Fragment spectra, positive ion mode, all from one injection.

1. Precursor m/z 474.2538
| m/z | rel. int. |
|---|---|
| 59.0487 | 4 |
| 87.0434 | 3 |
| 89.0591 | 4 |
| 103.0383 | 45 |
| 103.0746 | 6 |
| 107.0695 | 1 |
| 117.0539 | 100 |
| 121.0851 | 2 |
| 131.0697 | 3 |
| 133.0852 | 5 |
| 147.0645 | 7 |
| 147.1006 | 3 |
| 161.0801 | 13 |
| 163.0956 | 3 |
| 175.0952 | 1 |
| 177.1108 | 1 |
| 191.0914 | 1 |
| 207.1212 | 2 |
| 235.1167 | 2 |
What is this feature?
[M+NH4]+ of C19H36O12, probably COC(=O)COCCOCCOCCOCCOCCOCCOCCOCC(=O)O. Likely class: Carboxylic acids and derivatives. Elutes at 251 s.
Chance of each structure for C19H36O12 [M+NH4]+: COC(=O)COCCOCCOCCOCCOCCOCCOCCOCC(=O)O 0.72; other 0.28
Fragment ions: 161.0801 C7H13O4+; 147.0645 C6H11O4+; 133.0852 C6H13O3+; 117.0539 C5H9O3+; 103.0746 C5H11O2+; 103.0383 C4H7O3+; 59.0487 C3H7O+

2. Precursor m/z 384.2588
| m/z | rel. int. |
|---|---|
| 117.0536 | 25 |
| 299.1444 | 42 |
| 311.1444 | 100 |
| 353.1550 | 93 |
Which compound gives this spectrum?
Ion formula C17H38NO8+; adduct and structure open. A better scan would help confirm this. Elutes at 254 s.

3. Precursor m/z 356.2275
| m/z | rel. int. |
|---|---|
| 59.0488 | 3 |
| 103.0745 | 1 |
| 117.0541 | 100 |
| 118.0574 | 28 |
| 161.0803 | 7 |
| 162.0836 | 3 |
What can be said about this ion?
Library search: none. Candidate ion formulas, none certain: C15H34NO8+ 0.59. If right, neutral C15H30O8, [M+NH4]+. Assuming C15H34NO8+: fragments: 161.0803 C7H13O4+, 117.0541 C5H9O3+. Elutes at 255 s.

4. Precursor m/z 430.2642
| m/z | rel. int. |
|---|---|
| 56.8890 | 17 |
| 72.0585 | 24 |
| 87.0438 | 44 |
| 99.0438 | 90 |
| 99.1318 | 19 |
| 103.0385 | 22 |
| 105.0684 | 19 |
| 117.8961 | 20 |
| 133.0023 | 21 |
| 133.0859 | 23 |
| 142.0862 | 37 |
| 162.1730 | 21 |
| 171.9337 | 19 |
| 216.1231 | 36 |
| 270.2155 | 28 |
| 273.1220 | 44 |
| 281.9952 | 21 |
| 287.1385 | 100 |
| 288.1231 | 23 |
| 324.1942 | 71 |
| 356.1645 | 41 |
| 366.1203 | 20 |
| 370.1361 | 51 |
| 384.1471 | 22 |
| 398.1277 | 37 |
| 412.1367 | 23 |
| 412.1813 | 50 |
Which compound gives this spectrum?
Ion formula C18H40NO10+; adduct and structure open. A better scan would help confirm this. Elutes at 255 s.

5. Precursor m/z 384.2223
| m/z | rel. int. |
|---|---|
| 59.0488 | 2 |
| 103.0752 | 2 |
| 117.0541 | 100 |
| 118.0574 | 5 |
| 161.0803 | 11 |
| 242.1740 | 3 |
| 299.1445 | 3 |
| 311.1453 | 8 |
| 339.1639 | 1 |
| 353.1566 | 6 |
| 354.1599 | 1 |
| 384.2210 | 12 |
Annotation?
[M+NH4]+ of C16H30O9; best candidate, uncertain: CCOC(=O)CCOCCOCCOCCOCCOCC(=O)OC. Likely class: Carboxylic acids and derivatives. Elutes at 256 s.
Chance of each structure for C16H30O9 [M+NH4]+: CCOC(=O)CCOCCOCCOCCOCCOCC(=O)OC 0.65; other 0.35
Fragment ions: 384.2210 precursor; 161.0803 C7H13O4+; 117.0541 C5H9O3+

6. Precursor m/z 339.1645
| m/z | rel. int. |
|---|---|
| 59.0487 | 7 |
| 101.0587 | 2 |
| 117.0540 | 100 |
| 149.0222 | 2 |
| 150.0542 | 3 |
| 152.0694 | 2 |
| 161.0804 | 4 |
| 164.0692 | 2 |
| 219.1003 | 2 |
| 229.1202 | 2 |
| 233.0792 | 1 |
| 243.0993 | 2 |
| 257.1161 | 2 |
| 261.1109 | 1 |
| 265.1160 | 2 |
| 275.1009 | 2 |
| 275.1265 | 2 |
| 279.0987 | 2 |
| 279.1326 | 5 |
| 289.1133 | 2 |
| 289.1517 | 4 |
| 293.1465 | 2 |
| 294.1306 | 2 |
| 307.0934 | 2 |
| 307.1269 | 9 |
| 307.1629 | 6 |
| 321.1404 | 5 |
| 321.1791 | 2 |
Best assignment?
Best ion formula, uncertain: C14H27O9+. Elutes at 256 s.
Chance of each structure for C14H26O9 [M+H]+: COC(=O)COCCOCCOCCOCCOCC(=O)OC 0.34; O=C(O)CCOCCOCCOCCOCCOCCC(=O)O 0.27; other 0.39
Fragment ions: 117.0540 C5H9O3+; 59.0487 C3H7O+

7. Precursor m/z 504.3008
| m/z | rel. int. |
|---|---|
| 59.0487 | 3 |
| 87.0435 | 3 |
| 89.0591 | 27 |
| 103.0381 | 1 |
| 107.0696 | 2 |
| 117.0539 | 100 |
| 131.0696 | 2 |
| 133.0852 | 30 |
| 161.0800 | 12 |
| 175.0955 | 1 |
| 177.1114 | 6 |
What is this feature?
[M+NH4]+ of C21H42O12, probably COC(=O)COCCOCCOCCOCCOCCOCCOCCOCCOCCO. Likely class: Carboxylic acids and derivatives. Elutes at 259 s.
Chance of each structure for C21H42O12 [M+NH4]+: COC(=O)COCCOCCOCCOCCOCCOCCOCCOCCOCCO 0.79; other 0.21
Fragment ions: 177.1114 C8H17O4+; 161.0800 C7H13O4+; 133.0852 C6H13O3+; 117.0539 C5H9O3+; 89.0591 C4H9O2+

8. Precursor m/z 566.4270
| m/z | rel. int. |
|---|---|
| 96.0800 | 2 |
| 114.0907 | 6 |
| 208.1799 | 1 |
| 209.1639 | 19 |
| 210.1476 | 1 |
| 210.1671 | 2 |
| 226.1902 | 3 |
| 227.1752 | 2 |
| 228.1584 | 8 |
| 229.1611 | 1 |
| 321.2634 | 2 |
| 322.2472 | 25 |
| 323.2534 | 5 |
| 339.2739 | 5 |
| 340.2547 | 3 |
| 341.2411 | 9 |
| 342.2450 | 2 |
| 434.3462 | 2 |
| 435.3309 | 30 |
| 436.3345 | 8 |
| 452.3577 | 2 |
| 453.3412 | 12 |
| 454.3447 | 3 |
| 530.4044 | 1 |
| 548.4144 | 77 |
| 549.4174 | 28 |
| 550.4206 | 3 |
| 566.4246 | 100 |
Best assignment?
Likely formula C30H55N5O5 ([M+H]+, ion C30H56N5O5+). Elutes at 260 s.
Chance of each structure for C30H55N5O5 [M+H]+: O=C1CCCCCNC(=O)CCCCCNC(=O)CCCCCNC(=O)CCCCCNC(=O)CCCCCN1 0.45; other 0.55
Fragment ions: 566.4246 precursor; 548.4144 C30H54N5O4+ (H2O lost); 453.3412 C24H45N4O4+; 435.3309 C24H43N4O3+; 341.2411 C18H33N2O4+; 340.2547 C13H34N5O5+; 339.2739 C18H35N4O2+; 322.2472 C18H32N3O2+; 228.1584 C12H22NO3+; 226.1902 C12H24N3O+; 209.1639 C12H21N2O+; 114.0907 C6H12NO+

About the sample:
Source given for the study: environmental samples
MS platform: LTQ Orbitrap Elite
Material: seawater or river water
Setting: surf zone
Extract: PPL solid-phase extraction
Method: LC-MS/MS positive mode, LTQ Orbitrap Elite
Latitude and longitude as deposited: 32.63 N, 117.14 W
Data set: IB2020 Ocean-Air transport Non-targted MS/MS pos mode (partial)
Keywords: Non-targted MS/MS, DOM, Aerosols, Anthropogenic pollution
